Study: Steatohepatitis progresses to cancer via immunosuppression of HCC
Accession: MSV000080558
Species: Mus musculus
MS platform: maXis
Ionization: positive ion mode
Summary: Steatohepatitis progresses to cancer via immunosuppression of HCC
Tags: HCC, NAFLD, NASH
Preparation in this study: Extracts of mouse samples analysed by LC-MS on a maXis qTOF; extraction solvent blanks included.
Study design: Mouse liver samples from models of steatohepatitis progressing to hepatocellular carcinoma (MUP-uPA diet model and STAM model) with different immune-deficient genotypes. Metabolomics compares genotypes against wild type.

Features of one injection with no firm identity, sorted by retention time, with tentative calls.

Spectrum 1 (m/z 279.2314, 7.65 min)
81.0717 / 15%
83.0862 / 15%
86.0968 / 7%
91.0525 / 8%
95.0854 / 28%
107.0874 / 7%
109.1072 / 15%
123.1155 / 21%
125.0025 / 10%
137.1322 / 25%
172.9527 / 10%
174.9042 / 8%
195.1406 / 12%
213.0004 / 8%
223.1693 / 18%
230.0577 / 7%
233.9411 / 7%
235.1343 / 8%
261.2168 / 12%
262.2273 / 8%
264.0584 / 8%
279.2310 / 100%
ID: Mass differences fit C4H8 to 223.1693. Small ions: 137.1322 C10H17+, 95.0854 C7H11+, 86.0968 C5H12N+, 83.0862 C6H11+. Commonly read as 86.0968 (leucine or isoleucine immonium), though other structures fit.

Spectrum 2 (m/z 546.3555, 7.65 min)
80.0606 / 2%
104.1071 / 16% C5H14NO+
146.9825 / 2%
163.0132 / 3%
175.2089 / 2%
184.0370 / 2%
184.0732 / 63% C5H15NO4P+
185.0749 / 4%
225.0058 / 2%
258.1063 / 3%
370.3630 / 2%
441.6974 / 2%
473.2032 / 2%
485.2680 / 8%
486.2716 / 3%
500.2367 / 2%
500.7821 / 2%
527.3275 / 3%
528.3462 / 4% C28H51NO6P+ (H2O lost)
543.3920 / 3%
544.3380 / 19%
546.3531 / 100% C28H53NO7P+ precursor
ID: C28H53NO7P+; most likely C28H52NO7P as [M+H]+. No structure assigned. Likely class: Glycerophospholipids. Confidence 0.84.

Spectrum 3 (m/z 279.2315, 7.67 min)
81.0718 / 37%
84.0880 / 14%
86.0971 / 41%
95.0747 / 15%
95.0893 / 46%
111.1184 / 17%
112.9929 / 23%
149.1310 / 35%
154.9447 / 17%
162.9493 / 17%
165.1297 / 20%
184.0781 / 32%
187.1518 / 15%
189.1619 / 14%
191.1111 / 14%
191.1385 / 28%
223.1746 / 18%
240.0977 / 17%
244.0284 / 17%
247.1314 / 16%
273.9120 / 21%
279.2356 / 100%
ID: Small ions: 86.0971 C5H12N+. Commonly read as 86.0971 (leucine or isoleucine immonium), though other structures fit.

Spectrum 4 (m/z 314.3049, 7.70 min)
86.0963 / 2% C5H12N+
95.0847 / 3% C7H11+
99.1183 / 1%
109.1007 / 1% C8H13+
133.1013 / 2% C10H13+ (C9H27NO2 lost)
154.9388 / 1%
223.0936 / 2%
233.1452 / 1%
239.0805 / 2%
254.2841 / 2% C17H36N+ (C2H4O2 lost)
256.2896 / 1%
268.3026 / 5%
269.3019 / 2%
278.0558 / 2%
278.2936 / 4%
284.2917 / 12%
285.2986 / 2%
296.2934 / 21% C19H38NO+ (H2O lost)
297.2950 / 2%
305.1583 / 1%
310.1848 / 2%
314.3033 / 100% C19H40NO2+ precursor
ID: C19H40NO2+; most likely C19H39NO2 as [M+H]+. No structure assigned. Confidence 0.83.

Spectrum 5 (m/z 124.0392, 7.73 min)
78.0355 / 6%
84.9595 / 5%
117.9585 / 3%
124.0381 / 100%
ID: Tentative composition C6H6NO2+. This scan alone may not settle the call.

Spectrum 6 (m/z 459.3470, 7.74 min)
119.0856 / 13% C9H11+
145.0984 / 24%
149.1332 / 17% C11H17+
159.1189 / 18%
161.1347 / 14%
163.1449 / 14%
175.1461 / 26%
177.1639 / 92% C13H21+
178.1666 / 19%
187.1470 / 47% C14H19+
189.1631 / 24% C14H21+
201.1647 / 43% C15H21+
203.1785 / 32% C15H23+
233.1511 / 44%
247.1689 / 49% C16H23O2+
395.3266 / 17%
413.3433 / 14% C28H45O2+ (CH2O2 lost)
423.3275 / 60% C29H43O2+ (2 H2O lost)
424.3262 / 24%
441.3343 / 100% C29H45O3+ (H2O lost)
442.3392 / 32%
459.3473 / 85% C29H47O4+ precursor
ID: C29H47O4+; most likely C29H46O4 as [M+H]+. No structure assigned. Confidence 0.82.

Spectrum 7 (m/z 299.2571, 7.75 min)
81.0710 / 28%
83.0861 / 49% C6H11+
95.0864 / 27% C7H11+
97.1018 / 50% C7H13+
109.1009 / 21% C8H13+ (C10H22O3 lost)
111.1167 / 34% C8H15+ (C10H20O3 lost)
121.1010 / 15% C9H13+ (C9H22O3 lost)
123.1168 / 16% C9H15+ (C9H20O3 lost)
125.1321 / 28% C9H17+ (C9H18O3 lost)
133.1016 / 14% C10H13+ (C8H22O3 lost)
135.1168 / 19% C10H15+ (C8H20O3 lost)
149.1312 / 19% C11H17+ (C7H18O3 lost)
151.1122 / 11% C10H15O+ (C8H20O2 lost)
161.1318 / 16% C12H17+ (C6H18O3 lost)
163.1464 / 17%
175.1486 / 21%
193.1587 / 15%
245.2249 / 37% C18H29+ (3 H2O lost)
263.2351 / 77% C18H31O+ (2 H2O lost)
264.2380 / 20%
281.2462 / 100% C18H33O2+ (H2O lost)
282.2478 / 21%
ID: Composition C18H35O3+; not identified further. Confidence 1.00.

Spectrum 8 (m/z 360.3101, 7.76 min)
102.0547 / 7% C4H8NO2+
252.2653 / 12%
254.2841 / 6% C17H36N+ (C3H6O4 lost)
264.2664 / 28% C18H34N+ (C2H8O4 lost)
265.2475 / 17%
265.2772 / 8%
281.2448 / 8%
282.2775 / 57% C18H36NO+ (C2H6O3 lost)
283.2893 / 12%
284.2821 / 6%
300.2859 / 10%
306.2792 / 10% C20H36NO+ (3 H2O lost)
318.2174 / 5%
319.2038 / 5%
324.2852 / 24%
325.2889 / 7%
337.2039 / 22%
342.3008 / 100% C20H40NO3+ (H2O lost)
343.3009 / 18%
355.2156 / 18%
358.2375 / 6%
360.3092 / 50% C20H42NO4+ precursor
ID: C20H42NO4+; most likely C20H41NO4 as [M+H]+. No structure assigned. Confidence 0.81.

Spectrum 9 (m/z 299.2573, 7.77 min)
81.0710 / 14%
83.0863 / 30% C6H11+
95.0858 / 20% C7H11+
97.1015 / 50% C7H13+
109.1014 / 16% C8H13+ (C10H22O3 lost)
111.1162 / 26% C8H15+ (C10H20O3 lost)
121.1008 / 14% C9H13+ (C9H22O3 lost)
123.1168 / 13% C9H15+ (C9H20O3 lost)
125.1325 / 15% C9H17+ (C9H18O3 lost)
133.1008 / 13% C10H13+ (C8H22O3 lost)
135.1166 / 11% C10H15+ (C8H20O3 lost)
149.1316 / 15% C11H17+ (C7H18O3 lost)
151.1107 / 12% C10H15O+ (C8H20O2 lost)
165.1262 / 12%
179.1434 / 13%
193.1567 / 12%
245.2259 / 39% C18H29+ (3 H2O lost)
263.2357 / 83% C18H31O+ (2 H2O lost)
264.2392 / 18%
281.2468 / 100% C18H33O2+ (H2O lost)
282.2509 / 24%
299.2572 / 14% C18H35O3+ precursor
ID: Composition C18H35O3+; not identified further. Confidence 1.00.

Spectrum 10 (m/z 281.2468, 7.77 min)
81.0708 / 5% C6H9+
83.0868 / 14%
95.0862 / 9% C7H11+ (C11H22O2 lost)
97.1017 / 26% C7H13+ (C11H20O2 lost)
109.1027 / 11%
111.1183 / 10%
119.0846 / 6% C9H11+ (C9H22O2 lost)
121.1003 / 7% C9H13+ (C9H20O2 lost)
125.0944 / 7%
125.1331 / 10% C9H17+ (C9H16O2 lost)
133.1006 / 7% C10H13+ (C8H20O2 lost)
147.1173 / 9% C11H15+ (C7H18O2 lost)
149.1310 / 12%
161.1326 / 7%
163.1482 / 10% C12H19+ (C6H14O2 lost)
193.1561 / 6%
221.2229 / 5%
245.2256 / 22% C18H29+ (2 H2O lost)
246.2284 / 5%
263.2361 / 42% C18H31O+ (H2O lost)
264.2380 / 11%
281.2465 / 100% C18H33O2+ precursor
ID: C18H33O2+; most likely C18H32O2 as [M+H]+. No structure assigned. Likely class: Fatty Acyls. Confidence 0.83.

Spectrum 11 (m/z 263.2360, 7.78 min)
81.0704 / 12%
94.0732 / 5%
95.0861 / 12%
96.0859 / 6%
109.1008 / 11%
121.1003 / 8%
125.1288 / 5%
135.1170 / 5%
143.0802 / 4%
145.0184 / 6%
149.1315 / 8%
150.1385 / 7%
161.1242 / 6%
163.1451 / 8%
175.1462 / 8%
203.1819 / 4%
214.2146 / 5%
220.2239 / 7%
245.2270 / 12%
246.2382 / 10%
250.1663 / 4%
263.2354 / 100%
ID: Composition C18H31O+; not identified further.

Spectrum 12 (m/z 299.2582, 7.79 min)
81.0714 / 14%
83.0861 / 49% C6H11+
95.0863 / 25% C7H11+
97.1011 / 50% C7H13+
107.0854 / 12% C8H11+ (C10H24O3 lost)
109.1014 / 21% C8H13+ (C10H22O3 lost)
111.1171 / 29% C8H15+ (C10H20O3 lost)
121.1016 / 15% C9H13+ (C9H22O3 lost)
123.1174 / 13% C9H15+ (C9H20O3 lost)
125.1328 / 16% C9H17+ (C9H18O3 lost)
133.1013 / 17% C10H13+ (C8H22O3 lost)
135.1169 / 15% C10H15+ (C8H20O3 lost)
149.1337 / 12%
163.1487 / 20% C12H19+ (C6H16O3 lost)
165.1272 / 15%
179.1417 / 14%
245.2259 / 36% C18H29+ (3 H2O lost)
263.2363 / 70% C18H31O+ (2 H2O lost)
264.2404 / 19%
281.2479 / 100% C18H33O2+ (H2O lost)
282.2514 / 24%
299.2587 / 14% C18H35O3+ precursor
ID: Composition C18H35O3+; not identified further. Confidence 1.00.

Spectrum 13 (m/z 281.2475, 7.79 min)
83.0856 / 24% C6H11+ (C12H22O2 lost)
95.0857 / 13% C7H11+ (C11H22O2 lost)
97.1017 / 26% C7H13+ (C11H20O2 lost)
109.1020 / 11% C8H13+ (C10H20O2 lost)
111.1168 / 17% C8H15+ (C10H18O2 lost)
118.9208 / 10%
119.0836 / 8%
125.1314 / 6% C9H17+ (C9H16O2 lost)
135.1183 / 10%
136.9305 / 13%
151.1119 / 11% C10H15O+ (C8H18O lost)
154.9417 / 10%
161.1298 / 12%
165.1249 / 8%
179.1427 / 9% C12H19O+ (C6H14O lost)
193.1547 / 10%
207.1754 / 9% C14H23O+ (C4H10O lost)
245.2260 / 23% C18H29+ (2 H2O lost)
263.2366 / 42% C18H31O+ (H2O lost)
264.2393 / 13%
266.2859 / 8%
281.2454 / 100% C18H33O2+ precursor
ID: C18H33O2+; most likely C18H32O2 as [M+H]+. No structure assigned. Likely class: Fatty Acyls. Confidence 0.80.

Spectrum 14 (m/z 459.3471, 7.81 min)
145.1001 / 19% C11H13+
149.1321 / 17% C11H17+
159.1153 / 16%
173.1320 / 18% C13H17+
175.1463 / 17%
177.1635 / 69% C13H21+
178.1665 / 8%
187.1476 / 34% C14H19+
189.1644 / 16% C14H21+
201.1629 / 30% C15H21+
203.1805 / 14% C15H23+
231.1396 / 9%
233.1532 / 51% C15H21O2+
247.1693 / 37% C16H23O2+
248.1732 / 9%
413.3368 / 10%
417.2350 / 9%
423.3252 / 59% C29H43O2+ (2 H2O lost)
424.3319 / 13% C29H44O2+•
441.3367 / 100% C29H45O3+ (H2O lost)
442.3396 / 18%
459.3465 / 70% C29H47O4+ precursor
ID: C29H47O4+; most likely C29H46O4 as [M+H]+. No structure assigned. Likely class: Prenol lipids. Confidence 0.83.

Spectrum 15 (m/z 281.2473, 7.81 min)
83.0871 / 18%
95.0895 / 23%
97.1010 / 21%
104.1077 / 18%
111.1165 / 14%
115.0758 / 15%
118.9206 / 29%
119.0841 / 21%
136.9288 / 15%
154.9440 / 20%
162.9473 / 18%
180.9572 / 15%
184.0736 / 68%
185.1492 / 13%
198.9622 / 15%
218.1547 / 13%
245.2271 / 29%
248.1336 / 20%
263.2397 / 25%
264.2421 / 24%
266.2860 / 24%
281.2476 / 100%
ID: Mass differences fit 2 H2O to 245.2271. Small ions: 115.0758 C6H11O2+, 111.1165 C8H15+, 97.1010 C7H13+.
